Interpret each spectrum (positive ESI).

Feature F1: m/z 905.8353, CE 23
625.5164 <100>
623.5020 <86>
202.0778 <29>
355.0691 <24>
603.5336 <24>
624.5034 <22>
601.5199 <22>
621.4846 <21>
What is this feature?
Best ion formula, uncertain: C57H110NO6+. The selected precursor is its M+1 isotope peak. The spectrum may be mixed. Eluted at 732 s.

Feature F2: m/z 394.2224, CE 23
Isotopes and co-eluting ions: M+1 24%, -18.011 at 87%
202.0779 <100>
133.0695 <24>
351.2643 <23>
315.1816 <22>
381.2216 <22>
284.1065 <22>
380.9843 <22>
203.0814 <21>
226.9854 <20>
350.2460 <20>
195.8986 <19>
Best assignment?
Best ion formula, uncertain: C21H32NO6+. A better scan would help confirm this. Eluted at 732 s.

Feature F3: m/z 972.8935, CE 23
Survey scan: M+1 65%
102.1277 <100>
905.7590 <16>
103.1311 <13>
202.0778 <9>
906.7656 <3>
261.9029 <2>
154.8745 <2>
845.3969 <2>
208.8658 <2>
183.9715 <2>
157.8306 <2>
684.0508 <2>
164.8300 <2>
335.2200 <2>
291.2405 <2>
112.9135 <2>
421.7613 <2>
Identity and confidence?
Best ion formula, uncertain: C62H118NO6+. A better scan would help confirm this. Eluted at 732 s.

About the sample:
Organism or sample type: Homo sapiens
Instrument: Thermo Orbitrap Exploris 240
Study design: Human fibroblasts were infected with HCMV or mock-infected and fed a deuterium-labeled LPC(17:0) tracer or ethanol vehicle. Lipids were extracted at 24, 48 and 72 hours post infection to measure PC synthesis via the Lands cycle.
Material: cultured fibroblast cells
Time: 24 hours post infection
Strain: HFF-hTERT fibroblasts
Treatment: HCMV infection (TB40/E-GFP)
Sample: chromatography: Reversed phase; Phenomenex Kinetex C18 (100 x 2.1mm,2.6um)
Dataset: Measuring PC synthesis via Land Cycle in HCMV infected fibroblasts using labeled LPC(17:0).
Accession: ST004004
